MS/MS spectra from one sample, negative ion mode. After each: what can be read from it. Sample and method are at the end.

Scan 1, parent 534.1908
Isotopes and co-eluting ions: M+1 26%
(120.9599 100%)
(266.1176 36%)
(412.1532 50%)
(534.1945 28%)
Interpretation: Candidate ion formulas, none certain: C25H32N3O8S-, score 0.46. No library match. Retention 194 s. CE 30.

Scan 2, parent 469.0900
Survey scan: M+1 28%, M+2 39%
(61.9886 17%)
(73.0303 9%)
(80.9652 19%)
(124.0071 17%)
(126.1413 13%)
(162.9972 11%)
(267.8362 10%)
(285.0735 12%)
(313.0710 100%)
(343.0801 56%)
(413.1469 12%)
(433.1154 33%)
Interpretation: Ion formula C21H22ClO10-; adduct and structure open. This ion alone may not settle the call. Retention 196 s. CE 30.

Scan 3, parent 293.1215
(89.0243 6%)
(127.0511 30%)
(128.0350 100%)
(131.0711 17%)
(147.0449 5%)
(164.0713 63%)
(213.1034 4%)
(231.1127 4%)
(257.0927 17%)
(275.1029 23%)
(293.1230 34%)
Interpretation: No confident formula. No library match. The spectrum may be mixed. Retention 197 s. CE 30.

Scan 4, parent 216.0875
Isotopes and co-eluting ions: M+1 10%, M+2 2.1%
(98.0247 9%) [C4H4NO2-]
(116.0715 100%) [C5H10NO2-]
(125.8731 15%)
(127.8703 7%)
(128.1079 5%) [C7H14NO- (C2O4 lost)]
(136.0402 9%) [C7H6NO2- (C2H8O3 lost)]
(154.0871 24%) [C8H12NO2- (CH2O3 lost)]
(198.0767 31%) [C9H12NO4- (H2O lost)]
Interpretation: [M-H]- of C9H15NO5; best candidate, uncertain: 2-(3-carboxypropanoylamino)-3-methylbutanoic acid, CC(C)C(NC(=O)CCC(=O)O)C(=O)O. Confidence 0.66. Retention 195 s. CE 30.
Ranked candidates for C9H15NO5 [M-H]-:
2-(3-carboxypropanoylamino)-3-methylbutanoic acid, CC(C)C(NC(=O)CCC(=O)O)C(=O)O, p=66%
N-(3-carboxypropanoyl)-norvaline, CCCC(NC(=O)CCC(=O)O)C(=O)O, p=8%
not listed, p=26%

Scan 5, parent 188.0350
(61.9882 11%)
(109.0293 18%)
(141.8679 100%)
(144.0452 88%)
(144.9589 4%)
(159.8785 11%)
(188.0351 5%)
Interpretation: Ion formula C10H6NO3-; adduct and structure open. A better scan would help confirm this. The spectrum may be mixed. Retention 195 s. CE 30.

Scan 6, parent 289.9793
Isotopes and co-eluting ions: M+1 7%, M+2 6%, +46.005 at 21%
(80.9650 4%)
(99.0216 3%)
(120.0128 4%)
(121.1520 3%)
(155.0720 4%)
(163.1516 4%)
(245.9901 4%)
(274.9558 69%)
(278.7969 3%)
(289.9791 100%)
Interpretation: Candidate ion formulas, none certain: C9H8NO6S2-, score 0.60. If right, neutral C9H9NO6S2, [M-H]-. Assuming C9H8NO6S2-: assigned ions: 245.9901 C8H8NO4S2-, 80.9650 HO3S-. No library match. Retention 194 s. CE 30.

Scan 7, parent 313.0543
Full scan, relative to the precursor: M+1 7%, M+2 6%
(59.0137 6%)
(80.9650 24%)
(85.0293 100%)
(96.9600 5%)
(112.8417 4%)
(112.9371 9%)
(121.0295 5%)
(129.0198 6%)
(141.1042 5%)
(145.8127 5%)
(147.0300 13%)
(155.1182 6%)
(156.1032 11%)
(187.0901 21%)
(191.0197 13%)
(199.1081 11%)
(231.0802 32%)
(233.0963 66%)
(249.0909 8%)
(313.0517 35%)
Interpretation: No confident formula. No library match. Retention 194 s. CE 30.

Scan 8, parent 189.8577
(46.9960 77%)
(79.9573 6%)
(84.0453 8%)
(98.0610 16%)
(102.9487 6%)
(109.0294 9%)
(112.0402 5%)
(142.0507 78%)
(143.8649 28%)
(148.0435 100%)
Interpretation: Likely inorganic or metal-containing ion. A better scan would help confirm this. Confidence 0.78. The spectrum may be mixed. Retention 195 s. CE 30.

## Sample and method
Organism: Mus musculus
Acquired on: Thermo Orbitrap Exploris 120
Material: ileal contents
Extract: 80% methanol-water
Time: 8 weeks
Treatment: sodium fluoride (gavage)
Strain: C57BL/6J
Dose: 24 mg/kg
Dataset: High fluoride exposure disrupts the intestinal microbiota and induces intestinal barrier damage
